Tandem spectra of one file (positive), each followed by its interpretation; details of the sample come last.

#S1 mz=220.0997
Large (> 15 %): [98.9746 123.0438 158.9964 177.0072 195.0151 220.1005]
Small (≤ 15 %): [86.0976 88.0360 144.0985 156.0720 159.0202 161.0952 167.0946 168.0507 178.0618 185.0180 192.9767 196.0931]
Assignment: No confident formula. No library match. Elutes at 3.6 min.

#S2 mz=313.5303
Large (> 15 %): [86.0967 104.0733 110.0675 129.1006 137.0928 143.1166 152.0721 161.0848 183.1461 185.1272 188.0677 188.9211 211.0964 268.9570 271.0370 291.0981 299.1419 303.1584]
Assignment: By mass alone: 86.0967 C5H12N+. No confident formula. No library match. Elutes at 3.6 min.

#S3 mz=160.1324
Large (> 15 %): [98.9741 114.1265 [C7H16N+] 116.9855 160.1320 [C8H18NO2+ precursor]]
Small (≤ 15 %): [97.9861 99.9783 115.1283 118.0578 122.9773 131.0865 134.9985 138.0321 143.1022 149.0390 152.9877 157.0412]
Assignment: Ion formula probably C8H18NO2+. This scan alone may not settle the call. (p = 0.75). Elutes at 3.7 min.

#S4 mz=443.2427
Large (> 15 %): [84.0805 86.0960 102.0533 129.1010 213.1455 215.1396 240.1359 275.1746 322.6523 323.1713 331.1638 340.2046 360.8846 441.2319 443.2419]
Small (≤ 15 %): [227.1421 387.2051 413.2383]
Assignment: By mass alone: 102.0533 C4H8NO2+, 86.0960 C5H12N+, 84.0805 C5H10N+. Candidate ion formulas, none certain: C27H31N4O2+ 0.17. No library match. Elutes at 3.7 min.

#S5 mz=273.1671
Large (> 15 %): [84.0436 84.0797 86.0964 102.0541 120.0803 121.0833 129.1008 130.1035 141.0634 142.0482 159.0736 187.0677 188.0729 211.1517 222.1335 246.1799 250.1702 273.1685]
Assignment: By mass alone: 120.0803 C8H10N+, 86.0964 C5H12N+, 84.0797 C5H10N+, 84.0436 C4H6NO+. No confident formula. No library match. Elutes at 3.7 min.

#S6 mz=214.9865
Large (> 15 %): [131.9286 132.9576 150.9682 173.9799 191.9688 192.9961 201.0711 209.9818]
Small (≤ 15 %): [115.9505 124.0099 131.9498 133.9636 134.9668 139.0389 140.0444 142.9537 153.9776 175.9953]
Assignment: Reads as inorganic or metal-containing ion. This scan alone may not settle the call. (p = 0.78). Elutes at 3.7 min.

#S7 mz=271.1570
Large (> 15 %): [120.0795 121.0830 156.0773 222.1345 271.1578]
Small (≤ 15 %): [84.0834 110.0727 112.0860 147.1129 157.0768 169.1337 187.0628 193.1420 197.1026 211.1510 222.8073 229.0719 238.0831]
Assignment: By mass alone: 169.1337 C9H17N2O+, 120.0795 C8H10N+. No confident formula. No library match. Elutes at 3.7 min.

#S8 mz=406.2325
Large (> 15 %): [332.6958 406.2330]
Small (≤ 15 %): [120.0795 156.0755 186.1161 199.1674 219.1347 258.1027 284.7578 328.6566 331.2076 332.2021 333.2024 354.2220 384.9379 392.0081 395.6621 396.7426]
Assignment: Ion formula probably C21H32N3O5+. This scan alone may not settle the call. Elutes at 3.7 min.

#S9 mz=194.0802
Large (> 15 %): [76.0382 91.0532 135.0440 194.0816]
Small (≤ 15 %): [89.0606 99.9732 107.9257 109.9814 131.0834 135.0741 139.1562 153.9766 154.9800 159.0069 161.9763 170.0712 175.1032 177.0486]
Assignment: Candidate ion formulas, none certain: C10H12NO3+ 0.82. If right, neutral C10H11NO3, [M+H]+. Under C10H12NO3+: fragment formulas: 135.0440 C8H7O2+, 91.0532 C7H7+, 76.0382 C2H6NO2+. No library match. Elutes at 3.7 min.

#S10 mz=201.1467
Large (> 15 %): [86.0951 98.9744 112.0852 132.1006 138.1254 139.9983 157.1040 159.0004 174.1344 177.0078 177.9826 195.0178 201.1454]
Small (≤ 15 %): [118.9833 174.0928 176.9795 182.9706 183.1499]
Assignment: Precursor loses HCN to 174.1344. No confident formula. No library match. Elutes at 3.7 min.

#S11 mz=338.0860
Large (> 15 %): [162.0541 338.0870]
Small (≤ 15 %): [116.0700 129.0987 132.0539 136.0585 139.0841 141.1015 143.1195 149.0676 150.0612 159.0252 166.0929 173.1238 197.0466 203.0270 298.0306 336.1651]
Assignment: Precursor loses C6H8O6 to 162.0541. By mass alone: 116.0700 C5H10NO2+. No confident formula. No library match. Elutes at 3.8 min.

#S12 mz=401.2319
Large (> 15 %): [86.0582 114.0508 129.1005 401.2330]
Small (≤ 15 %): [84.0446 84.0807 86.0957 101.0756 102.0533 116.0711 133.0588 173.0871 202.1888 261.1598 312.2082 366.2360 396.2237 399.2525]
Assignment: By mass alone: 102.0533 C4H8NO2+, 86.0957 C5H12N+, 84.0807 C5H10N+, 84.0446 C4H6NO+. No confident formula. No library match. Elutes at 3.8 min.

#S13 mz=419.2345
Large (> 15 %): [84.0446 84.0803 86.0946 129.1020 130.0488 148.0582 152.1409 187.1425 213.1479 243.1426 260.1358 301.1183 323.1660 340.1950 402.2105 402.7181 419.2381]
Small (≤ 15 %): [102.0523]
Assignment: By mass alone: 130.0488 C5H8NO3+, 129.1020 C6H13N2O+, 84.0803 C5H10N+, 84.0446 C4H6NO+. No confident formula. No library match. Elutes at 3.8 min.

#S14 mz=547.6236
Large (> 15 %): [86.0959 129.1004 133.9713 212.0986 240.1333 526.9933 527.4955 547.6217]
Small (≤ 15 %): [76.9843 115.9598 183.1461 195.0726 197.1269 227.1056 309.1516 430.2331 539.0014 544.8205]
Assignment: By mass alone: 86.0959 C5H12N+. No confident formula. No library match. Elutes at 3.8 min.

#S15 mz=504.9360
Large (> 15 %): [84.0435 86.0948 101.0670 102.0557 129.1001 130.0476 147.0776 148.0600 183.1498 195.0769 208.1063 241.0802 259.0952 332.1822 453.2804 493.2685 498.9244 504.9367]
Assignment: By mass alone: 86.0948 C5H12N+, 84.0435 C4H6NO+. No confident formula. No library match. Elutes at 3.8 min.

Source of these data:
Organism: Mus musculus
Acquired on: maXis
Health: autism spectrum disorder model
Project: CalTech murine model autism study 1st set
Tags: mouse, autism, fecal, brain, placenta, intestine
